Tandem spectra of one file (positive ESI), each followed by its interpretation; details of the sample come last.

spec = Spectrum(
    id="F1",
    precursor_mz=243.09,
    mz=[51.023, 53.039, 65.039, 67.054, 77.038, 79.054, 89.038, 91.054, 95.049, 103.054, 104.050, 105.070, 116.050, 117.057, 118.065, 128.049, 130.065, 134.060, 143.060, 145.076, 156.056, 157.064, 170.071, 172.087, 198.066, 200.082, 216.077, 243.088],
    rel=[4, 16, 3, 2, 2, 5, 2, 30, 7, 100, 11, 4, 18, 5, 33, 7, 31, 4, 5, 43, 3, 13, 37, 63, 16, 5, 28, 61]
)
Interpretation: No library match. No formula scored well. By mass alone: 128.049 C9H6N+, 118.065 C8H8N+, 116.050 C8H6N+, 104.050 C7H6N+, 103.054 C8H7+, 95.049 C6H7O+, 91.054 C7H7+, 53.039 C4H5+. tR 5.8 min.

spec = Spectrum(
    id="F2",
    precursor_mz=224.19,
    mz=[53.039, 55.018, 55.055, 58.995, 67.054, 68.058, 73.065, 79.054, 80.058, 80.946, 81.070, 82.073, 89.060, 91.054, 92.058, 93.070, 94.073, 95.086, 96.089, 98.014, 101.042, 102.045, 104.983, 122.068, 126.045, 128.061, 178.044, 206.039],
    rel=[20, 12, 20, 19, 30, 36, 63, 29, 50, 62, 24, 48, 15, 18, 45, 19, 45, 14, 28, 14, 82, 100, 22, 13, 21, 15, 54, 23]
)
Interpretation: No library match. No formula scored well. tR 5.8 min.

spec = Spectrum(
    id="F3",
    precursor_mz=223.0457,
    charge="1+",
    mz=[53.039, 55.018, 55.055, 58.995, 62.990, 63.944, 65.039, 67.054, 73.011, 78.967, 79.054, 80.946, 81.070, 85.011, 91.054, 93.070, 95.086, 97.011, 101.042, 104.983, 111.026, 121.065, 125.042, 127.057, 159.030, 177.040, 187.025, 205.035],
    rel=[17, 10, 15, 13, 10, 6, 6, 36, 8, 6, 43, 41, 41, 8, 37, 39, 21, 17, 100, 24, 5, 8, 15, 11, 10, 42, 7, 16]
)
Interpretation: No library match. No formula scored well. By mass alone: 55.018 C3H3O+. tR 5.9 min.

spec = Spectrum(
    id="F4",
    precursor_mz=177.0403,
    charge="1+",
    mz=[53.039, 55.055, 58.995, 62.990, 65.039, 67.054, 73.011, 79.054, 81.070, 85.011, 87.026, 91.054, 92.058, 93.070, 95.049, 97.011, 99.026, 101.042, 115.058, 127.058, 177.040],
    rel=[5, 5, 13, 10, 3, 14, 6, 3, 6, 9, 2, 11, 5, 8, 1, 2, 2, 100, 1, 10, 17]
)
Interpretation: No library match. No formula scored well. tR 5.9 min.

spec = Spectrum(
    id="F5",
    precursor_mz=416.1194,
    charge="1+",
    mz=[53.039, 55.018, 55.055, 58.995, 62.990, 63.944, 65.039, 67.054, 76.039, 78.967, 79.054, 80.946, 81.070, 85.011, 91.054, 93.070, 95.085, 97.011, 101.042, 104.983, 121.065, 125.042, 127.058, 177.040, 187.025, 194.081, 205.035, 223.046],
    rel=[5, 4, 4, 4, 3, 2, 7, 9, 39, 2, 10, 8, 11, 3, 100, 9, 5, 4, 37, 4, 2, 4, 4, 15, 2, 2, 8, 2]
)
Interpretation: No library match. No formula scored well. By mass alone: 95.085 C7H11+, 93.070 C7H9+, 91.054 C7H7+, 81.070 C6H9+, 79.054 C6H7+, 76.039 C2H6NO2+, 67.054 C5H7+, 65.039 C5H5+. tR 5.9 min.

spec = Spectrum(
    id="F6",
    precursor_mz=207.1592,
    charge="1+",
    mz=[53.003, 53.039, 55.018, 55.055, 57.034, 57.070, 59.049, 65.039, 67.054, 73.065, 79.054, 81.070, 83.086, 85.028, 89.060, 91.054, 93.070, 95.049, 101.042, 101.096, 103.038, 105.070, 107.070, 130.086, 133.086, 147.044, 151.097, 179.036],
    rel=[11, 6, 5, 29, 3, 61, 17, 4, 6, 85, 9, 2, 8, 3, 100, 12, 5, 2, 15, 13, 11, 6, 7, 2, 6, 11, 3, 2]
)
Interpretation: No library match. No formula scored well. By mass alone: 133.086 C6H13O3+, 107.070 C4H11O3+, 101.096 C6H13O+, 89.060 C4H9O2+, 73.065 C4H9O+, 59.049 C3H7O+, 57.070 C4H9+. tR 5.9 min.

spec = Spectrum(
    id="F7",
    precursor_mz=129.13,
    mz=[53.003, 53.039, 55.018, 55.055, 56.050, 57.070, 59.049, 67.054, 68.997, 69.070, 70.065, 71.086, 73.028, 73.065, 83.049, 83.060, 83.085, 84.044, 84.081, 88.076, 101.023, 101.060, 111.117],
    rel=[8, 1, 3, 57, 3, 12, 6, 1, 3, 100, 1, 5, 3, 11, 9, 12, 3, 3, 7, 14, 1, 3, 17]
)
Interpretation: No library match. No formula scored well. tR 6.0 min.

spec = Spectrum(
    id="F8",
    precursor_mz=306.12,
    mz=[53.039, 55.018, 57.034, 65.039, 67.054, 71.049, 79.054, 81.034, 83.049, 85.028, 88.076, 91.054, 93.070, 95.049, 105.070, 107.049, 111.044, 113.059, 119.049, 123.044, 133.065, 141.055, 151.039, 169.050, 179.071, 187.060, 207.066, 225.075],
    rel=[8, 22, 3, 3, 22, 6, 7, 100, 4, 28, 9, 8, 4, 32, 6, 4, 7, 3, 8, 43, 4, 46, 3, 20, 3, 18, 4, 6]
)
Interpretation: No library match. No formula scored well. By mass alone: 169.050 C8H9O4+, 141.055 C7H9O3+, 123.044 C7H7O2+, 111.044 C6H7O2+, 105.070 C8H9+, 95.049 C6H7O+, 91.054 C7H7+, 88.076 C4H10NO+, 85.028 C4H5O2+, 81.034 C5H5O+, 79.054 C6H7+, 71.049 C4H7O+, 67.054 C5H7+, 55.018 C3H3O+, 53.039 C4H5+. tR 6.0 min.

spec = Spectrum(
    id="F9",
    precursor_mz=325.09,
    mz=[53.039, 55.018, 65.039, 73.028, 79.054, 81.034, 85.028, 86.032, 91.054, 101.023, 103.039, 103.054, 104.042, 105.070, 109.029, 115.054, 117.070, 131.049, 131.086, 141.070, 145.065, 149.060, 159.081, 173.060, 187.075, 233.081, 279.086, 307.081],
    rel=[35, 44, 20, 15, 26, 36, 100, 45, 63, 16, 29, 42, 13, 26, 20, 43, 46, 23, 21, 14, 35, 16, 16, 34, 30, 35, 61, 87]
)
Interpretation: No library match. No formula scored well. By mass alone: 141.070 C11H9+, 131.086 C10H11+, 117.070 C9H9+, 115.054 C9H7+, 109.029 C6H5O2+, 105.070 C8H9+, 103.054 C8H7+, 103.039 C4H7O3+, 101.023 C4H5O3+, 91.054 C7H7+, 85.028 C4H5O2+, 81.034 C5H5O+, 79.054 C6H7+, 73.028 C3H5O2+, 65.039 C5H5+, 55.018 C3H3O+, 53.039 C4H5+. tR 6.0 min.

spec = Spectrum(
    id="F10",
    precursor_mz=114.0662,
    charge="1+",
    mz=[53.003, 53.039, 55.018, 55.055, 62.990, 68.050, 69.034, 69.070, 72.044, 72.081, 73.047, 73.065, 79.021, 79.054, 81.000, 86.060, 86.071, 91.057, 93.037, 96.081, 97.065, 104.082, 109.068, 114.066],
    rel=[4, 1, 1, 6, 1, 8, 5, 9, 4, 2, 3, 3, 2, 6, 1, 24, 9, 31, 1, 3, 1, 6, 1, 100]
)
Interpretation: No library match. No formula scored well. By mass alone: 86.071 C3H8N3+, 86.060 C4H8NO+, 73.065 C4H9O+, 72.044 C3H6NO+, 69.070 C5H9+, 69.034 C4H5O+, 68.050 C4H6N+, 55.055 C4H7+. tR 6.0 min.

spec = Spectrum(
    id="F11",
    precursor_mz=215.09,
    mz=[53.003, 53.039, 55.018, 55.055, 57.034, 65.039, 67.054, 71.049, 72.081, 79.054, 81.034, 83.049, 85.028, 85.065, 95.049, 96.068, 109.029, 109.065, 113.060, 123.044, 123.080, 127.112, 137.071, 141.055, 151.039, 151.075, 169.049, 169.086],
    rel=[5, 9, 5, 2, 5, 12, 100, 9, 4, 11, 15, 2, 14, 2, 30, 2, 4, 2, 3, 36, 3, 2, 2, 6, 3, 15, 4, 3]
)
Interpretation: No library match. No formula scored well. By mass alone: 151.075 C9H11O2+, 141.055 C7H9O3+, 123.044 C7H7O2+, 95.049 C6H7O+, 85.028 C4H5O2+, 81.034 C5H5O+, 79.054 C6H7+, 71.049 C4H7O+, 67.054 C5H7+, 65.039 C5H5+, 57.034 C3H5O+, 53.039 C4H5+. tR 6.0 min.

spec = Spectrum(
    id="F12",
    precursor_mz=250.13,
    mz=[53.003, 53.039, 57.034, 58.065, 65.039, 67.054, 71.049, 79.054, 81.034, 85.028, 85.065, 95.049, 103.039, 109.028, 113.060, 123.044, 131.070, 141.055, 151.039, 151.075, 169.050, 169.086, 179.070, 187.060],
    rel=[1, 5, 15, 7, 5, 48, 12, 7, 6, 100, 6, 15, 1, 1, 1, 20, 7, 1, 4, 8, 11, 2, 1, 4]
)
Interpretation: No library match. No formula scored well. By mass alone: 131.070 C6H11O3+, 85.065 C5H9O+, 85.028 C4H5O2+, 79.054 C6H7+, 71.049 C4H7O+, 67.054 C5H7+, 58.065 C3H8N+, 57.034 C3H5O+. tR 6.0 min.

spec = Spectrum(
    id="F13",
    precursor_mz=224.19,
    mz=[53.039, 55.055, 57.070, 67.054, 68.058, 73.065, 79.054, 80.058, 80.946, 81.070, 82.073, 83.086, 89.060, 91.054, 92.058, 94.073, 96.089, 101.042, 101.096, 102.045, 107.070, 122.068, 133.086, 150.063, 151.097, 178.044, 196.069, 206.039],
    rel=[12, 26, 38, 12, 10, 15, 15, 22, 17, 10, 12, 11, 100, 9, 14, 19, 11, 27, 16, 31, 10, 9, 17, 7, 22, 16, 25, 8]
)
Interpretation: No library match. No formula scored well. tR 6.1 min.

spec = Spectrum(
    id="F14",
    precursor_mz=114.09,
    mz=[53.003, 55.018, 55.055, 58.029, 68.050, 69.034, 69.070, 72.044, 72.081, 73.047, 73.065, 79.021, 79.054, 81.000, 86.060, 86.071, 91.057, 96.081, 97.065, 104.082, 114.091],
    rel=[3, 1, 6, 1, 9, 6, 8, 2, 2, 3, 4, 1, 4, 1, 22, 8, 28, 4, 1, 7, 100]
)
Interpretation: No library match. No formula scored well. By mass alone: 96.081 C6H10N+, 86.071 C3H8N3+, 86.060 C4H8NO+, 73.065 C4H9O+, 72.081 C4H10N+, 72.044 C3H6NO+, 69.070 C5H9+, 69.034 C4H5O+, 68.050 C4H6N+, 55.055 C4H7+. tR 6.1 min.

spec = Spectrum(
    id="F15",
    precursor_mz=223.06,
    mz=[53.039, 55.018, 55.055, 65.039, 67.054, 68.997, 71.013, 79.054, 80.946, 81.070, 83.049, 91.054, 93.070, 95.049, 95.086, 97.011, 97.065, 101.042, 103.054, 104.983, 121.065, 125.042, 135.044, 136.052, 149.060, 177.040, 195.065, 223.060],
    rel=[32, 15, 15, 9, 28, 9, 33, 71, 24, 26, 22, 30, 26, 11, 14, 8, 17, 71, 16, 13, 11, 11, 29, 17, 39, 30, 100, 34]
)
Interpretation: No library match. No formula scored well. By mass alone: 121.065 C8H9O+, 103.054 C8H7+, 97.065 C6H9O+, 95.049 C6H7O+, 93.070 C7H9+, 91.054 C7H7+, 83.049 C5H7O+, 81.070 C6H9+, 79.054 C6H7+, 71.013 C3H3O2+, 67.054 C5H7+, 65.039 C5H5+, 55.055 C4H7+, 55.018 C3H3O+, 53.039 C4H5+. tR 6.1 min.

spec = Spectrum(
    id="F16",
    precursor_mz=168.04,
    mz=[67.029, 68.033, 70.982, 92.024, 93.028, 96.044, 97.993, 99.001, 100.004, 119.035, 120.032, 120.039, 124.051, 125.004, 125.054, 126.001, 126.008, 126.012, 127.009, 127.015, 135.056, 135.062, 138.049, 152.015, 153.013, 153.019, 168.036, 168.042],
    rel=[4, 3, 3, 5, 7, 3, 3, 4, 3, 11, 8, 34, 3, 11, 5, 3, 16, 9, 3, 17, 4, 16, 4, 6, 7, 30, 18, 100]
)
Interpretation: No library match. No formula scored well. By mass alone: 124.051 C5H6N3O+, 119.035 C5H3N4+, 96.044 C5H6NO+, 92.024 C4H2N3+, 67.029 C3H3N2+. tR 6.1 min.

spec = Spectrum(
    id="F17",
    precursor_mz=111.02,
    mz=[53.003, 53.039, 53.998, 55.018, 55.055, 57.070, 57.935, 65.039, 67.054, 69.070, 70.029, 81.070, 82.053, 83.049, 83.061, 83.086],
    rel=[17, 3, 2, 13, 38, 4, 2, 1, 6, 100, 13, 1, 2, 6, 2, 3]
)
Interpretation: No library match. No formula scored well. By mass alone: 55.018 C3H3O+. tR 6.1 min.

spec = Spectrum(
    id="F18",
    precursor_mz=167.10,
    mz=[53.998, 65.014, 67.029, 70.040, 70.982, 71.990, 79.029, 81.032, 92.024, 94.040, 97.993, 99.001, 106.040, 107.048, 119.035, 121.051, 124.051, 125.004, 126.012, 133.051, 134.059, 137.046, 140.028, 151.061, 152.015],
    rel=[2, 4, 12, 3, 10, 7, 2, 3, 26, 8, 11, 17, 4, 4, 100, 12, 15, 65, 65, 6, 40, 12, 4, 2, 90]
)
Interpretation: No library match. No formula scored well. tR 6.1 min.

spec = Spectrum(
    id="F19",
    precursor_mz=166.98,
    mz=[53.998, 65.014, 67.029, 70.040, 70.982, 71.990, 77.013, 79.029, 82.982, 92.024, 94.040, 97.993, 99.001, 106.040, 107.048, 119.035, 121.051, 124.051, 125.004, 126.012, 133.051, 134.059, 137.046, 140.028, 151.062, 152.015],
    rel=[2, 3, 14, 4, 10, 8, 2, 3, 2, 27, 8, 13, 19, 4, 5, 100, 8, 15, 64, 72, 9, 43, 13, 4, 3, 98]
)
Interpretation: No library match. No formula scored well. tR 6.1 min.

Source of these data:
Instrument: Q Exactive
Run type: standard
Method: MS/MS fragmentation, positive mode
Material: metabolite standard mixture 2 (amino acids, organic acids, sugars, lactones, carnitine, choline)
Project: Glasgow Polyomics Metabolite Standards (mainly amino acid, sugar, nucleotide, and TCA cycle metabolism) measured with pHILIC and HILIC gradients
Keywords: Metabolite Standards, Reference Compounds, Amino acids, Sugars, TCA cycle intermediates, pHILIC
MassIVE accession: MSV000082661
